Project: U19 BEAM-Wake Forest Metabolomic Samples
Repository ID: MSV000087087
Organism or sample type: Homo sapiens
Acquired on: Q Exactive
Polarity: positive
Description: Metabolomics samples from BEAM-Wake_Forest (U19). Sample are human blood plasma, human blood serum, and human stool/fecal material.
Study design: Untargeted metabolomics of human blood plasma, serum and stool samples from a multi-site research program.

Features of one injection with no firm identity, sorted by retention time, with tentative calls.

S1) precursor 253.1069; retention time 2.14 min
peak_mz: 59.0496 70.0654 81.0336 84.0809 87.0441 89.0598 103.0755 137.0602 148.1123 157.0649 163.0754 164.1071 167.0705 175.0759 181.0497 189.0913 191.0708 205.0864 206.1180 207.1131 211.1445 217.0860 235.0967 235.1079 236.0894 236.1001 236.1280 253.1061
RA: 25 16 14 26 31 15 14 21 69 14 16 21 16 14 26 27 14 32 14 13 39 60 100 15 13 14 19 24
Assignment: Precursor loses H2O to 235.0967, 2 H2O to 217.0860, CH2O2 + H2O to 189.0913. By mass alone: 148.1123 C10H14N+, 137.0602 C8H9O2+, 87.0441 C4H7O2+, 84.0809 C5H10N+, 59.0496 C3H7O+.

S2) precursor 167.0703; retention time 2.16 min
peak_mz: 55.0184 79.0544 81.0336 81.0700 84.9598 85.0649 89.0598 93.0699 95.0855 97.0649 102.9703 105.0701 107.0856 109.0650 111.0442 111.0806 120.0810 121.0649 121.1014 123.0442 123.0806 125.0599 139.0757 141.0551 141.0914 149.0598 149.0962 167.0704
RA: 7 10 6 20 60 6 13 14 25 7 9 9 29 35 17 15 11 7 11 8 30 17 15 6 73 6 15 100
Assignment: Precursor loses CO to 139.0757, C2H2O to 125.0599, CO2 to 123.0806, C3H2O3 to 81.0700. By mass alone: 123.0806 C8H11O+, 109.0650 C7H9O+, 107.0856 C8H11+, 95.0855 C7H11+, 81.0700 C6H9+.

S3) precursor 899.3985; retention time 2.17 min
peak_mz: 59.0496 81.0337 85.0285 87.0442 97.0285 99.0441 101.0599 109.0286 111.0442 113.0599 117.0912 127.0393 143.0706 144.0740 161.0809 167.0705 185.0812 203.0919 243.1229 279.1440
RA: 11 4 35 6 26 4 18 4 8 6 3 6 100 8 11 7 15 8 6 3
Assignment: By mass alone: 143.0706 C7H11O3+, 101.0599 C5H9O2+, 97.0285 C5H5O2+, 85.0285 C4H5O2+, 59.0496 C3H7O+.

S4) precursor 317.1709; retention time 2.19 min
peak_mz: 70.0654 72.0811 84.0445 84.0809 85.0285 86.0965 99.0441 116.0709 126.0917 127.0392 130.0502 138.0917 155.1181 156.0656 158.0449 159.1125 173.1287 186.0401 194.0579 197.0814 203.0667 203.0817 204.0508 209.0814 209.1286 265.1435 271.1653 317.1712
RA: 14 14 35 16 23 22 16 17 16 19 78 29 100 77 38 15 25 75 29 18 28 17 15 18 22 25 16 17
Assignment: Precursor loses CH2O2 to 271.1653, C6H10O5 to 155.1181. Fragments: 186.0401 C7H8NO5+, 158.0449 C6H8NO4+, 156.0656 C7H10NO3+, 155.1181 C8H15N2O+, 130.0502 C5H8NO3+, 84.0445 C4H6NO+. Ion formula probably C14H25N2O6+. Confidence 0.63.

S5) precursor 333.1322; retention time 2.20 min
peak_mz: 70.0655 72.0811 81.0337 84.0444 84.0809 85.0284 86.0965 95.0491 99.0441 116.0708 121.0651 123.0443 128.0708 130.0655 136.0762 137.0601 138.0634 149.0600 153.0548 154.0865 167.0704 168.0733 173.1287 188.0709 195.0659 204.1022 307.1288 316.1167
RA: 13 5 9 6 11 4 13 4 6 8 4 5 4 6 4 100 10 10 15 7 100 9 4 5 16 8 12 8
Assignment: Possibly a dimer of the ion at 167.0704. By mass alone: 153.0548 C8H9O3+, 137.0601 C8H9O2+, 86.0965 C5H12N+, 84.0809 C5H10N+, 70.0655 C4H8N+.

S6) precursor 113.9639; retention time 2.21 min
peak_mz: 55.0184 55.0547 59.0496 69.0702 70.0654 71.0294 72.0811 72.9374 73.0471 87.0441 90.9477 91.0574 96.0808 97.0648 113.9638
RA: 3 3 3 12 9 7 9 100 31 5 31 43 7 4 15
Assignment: Reads as iron adduct ion (FeC2H4NO+). Confidence 0.97.

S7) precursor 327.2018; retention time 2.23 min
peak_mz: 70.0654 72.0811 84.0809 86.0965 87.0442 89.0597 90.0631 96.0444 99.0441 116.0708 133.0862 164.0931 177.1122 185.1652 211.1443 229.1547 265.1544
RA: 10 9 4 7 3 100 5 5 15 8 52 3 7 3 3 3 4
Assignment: By mass alone: 133.0862 C6H13O3+, 99.0441 C5H7O2+, 89.0597 C4H9O2+, 72.0811 C4H10N+, 70.0654 C4H8N+.

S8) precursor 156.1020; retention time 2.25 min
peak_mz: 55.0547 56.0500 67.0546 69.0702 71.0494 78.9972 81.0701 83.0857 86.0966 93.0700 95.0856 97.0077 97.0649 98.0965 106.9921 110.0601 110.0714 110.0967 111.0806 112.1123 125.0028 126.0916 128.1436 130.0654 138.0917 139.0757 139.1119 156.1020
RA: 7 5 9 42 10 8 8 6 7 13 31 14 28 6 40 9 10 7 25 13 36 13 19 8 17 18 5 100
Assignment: Precursor loses NH3 to 139.0757, H2O to 138.0917, CO2 to 112.1123, CH3NO to 111.0806. C8H14NO2+; most likely C8H13NO2 as [M+H]+. No structure assigned. Confidence 0.78.

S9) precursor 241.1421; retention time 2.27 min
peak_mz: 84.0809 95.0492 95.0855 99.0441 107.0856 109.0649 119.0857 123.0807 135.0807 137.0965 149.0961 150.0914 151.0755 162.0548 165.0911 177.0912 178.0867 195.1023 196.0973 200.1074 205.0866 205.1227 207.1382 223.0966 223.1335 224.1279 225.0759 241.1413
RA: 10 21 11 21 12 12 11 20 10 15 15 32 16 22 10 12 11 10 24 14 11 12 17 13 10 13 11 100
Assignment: Precursor loses C6H10O4 to 95.0855. By mass alone: 149.0961 C10H13O+, 137.0965 C9H13O+, 123.0807 C8H11O+, 99.0441 C5H7O2+, 95.0492 C6H7O+.

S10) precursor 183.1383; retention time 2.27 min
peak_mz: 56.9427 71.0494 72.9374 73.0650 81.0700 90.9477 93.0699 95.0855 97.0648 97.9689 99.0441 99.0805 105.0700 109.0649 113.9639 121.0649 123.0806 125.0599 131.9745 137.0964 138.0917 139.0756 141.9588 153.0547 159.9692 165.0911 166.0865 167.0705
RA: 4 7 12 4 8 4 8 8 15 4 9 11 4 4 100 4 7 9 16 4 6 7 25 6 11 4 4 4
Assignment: The ion is C11H19O2+. This scan alone may not settle the call. Some main peaks are unassigned, so the spectrum may be mixed.

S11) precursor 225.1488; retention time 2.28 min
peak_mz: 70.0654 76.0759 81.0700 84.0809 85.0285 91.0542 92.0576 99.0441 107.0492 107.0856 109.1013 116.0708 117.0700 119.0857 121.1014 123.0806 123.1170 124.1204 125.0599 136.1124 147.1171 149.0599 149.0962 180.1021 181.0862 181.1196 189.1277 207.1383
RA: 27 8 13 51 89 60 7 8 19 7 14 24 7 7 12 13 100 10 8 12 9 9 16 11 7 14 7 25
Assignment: Precursor loses H2O to 207.1383. By mass alone: 149.0962 C10H13O+, 123.1170 C9H15+, 107.0492 C7H7O+, 91.0542 C7H7+, 85.0285 C4H5O2+.

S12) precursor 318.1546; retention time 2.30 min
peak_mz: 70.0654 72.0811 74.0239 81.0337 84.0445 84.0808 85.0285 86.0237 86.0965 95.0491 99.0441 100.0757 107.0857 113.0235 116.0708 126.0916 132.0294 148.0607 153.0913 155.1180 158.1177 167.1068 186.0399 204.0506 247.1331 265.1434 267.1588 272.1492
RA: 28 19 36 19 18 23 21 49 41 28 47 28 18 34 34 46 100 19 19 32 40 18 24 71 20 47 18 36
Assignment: Precursor loses CH2O2 to 272.1492. C14H24NO7+; most likely C14H23NO7 as [M+H]+. No structure assigned. Confidence 0.84.

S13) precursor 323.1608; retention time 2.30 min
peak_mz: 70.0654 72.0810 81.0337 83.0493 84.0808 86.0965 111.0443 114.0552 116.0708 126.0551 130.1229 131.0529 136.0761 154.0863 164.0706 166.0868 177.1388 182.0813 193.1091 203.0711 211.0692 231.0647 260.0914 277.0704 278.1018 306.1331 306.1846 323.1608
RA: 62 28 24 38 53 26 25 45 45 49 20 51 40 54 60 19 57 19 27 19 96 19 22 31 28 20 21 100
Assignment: Ion formula probably C16H23N2O5+. Another ion of the same compound would help confirm this. Confidence 0.58.

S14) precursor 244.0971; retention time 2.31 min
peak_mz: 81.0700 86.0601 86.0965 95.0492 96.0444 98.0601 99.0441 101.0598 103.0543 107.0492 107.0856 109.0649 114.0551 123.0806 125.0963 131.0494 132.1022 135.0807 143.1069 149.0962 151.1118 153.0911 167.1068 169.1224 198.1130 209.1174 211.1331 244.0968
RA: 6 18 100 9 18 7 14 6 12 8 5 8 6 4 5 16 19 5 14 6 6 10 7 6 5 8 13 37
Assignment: Ion formula probably C14H14NO3+.

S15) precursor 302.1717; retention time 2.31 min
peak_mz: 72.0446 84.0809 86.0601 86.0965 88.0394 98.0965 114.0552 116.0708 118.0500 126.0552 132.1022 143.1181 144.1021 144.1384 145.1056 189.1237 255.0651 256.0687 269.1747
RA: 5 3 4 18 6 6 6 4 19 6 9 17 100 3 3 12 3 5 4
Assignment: Ion formula probably C13H24N3O5+. This scan alone may not settle the call. Confidence 0.76.

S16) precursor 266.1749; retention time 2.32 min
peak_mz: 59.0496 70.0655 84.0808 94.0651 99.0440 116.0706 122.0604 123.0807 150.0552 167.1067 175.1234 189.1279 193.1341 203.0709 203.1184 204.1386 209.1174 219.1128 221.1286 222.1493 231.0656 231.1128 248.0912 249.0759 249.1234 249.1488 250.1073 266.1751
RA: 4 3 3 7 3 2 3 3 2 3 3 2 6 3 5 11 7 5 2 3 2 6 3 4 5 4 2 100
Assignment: Precursor loses NH3 to 249.1488. C15H24NO3+; most likely C15H23NO3 as [M+H]+. No structure assigned. Confidence 0.82.

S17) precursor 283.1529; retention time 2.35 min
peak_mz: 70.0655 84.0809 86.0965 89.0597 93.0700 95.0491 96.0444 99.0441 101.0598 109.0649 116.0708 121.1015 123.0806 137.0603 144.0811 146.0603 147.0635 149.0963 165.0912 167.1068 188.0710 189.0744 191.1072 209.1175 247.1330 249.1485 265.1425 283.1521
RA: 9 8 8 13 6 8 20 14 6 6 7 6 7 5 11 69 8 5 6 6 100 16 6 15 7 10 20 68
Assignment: Precursor loses H2O to 265.1425. Ion formula probably C13H24NaO5+. This scan alone may not settle the call. Some main peaks are unassigned, so the spectrum may be mixed.

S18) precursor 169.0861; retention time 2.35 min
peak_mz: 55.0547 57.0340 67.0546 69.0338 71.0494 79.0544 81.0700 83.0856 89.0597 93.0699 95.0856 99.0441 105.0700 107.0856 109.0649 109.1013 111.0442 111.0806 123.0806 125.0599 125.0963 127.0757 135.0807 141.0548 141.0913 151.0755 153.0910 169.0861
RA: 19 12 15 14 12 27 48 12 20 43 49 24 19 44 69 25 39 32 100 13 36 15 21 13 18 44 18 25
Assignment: Precursor loses H2O to 151.0755, CH2O2 to 123.0806, C2H4O2 to 109.0649, C2H2O3 to 95.0856. The ion is C9H13O3+. This scan alone may not settle the call. Confidence 0.98.

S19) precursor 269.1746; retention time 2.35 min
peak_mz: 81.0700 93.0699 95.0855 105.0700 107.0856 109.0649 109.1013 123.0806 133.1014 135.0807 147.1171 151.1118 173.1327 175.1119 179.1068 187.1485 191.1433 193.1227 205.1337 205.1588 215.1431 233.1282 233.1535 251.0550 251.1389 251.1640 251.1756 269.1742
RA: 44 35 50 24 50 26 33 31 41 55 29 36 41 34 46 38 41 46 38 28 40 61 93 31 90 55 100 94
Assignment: Precursor loses H2O to 251.1640, 2 H2O to 233.1535, 3 H2O to 215.1431, CH2O2 + H2O to 205.1588. By mass alone: 135.0807 C9H11O+, 133.1014 C10H13+, 107.0856 C8H11+, 95.0855 C7H11+, 81.0700 C6H9+.
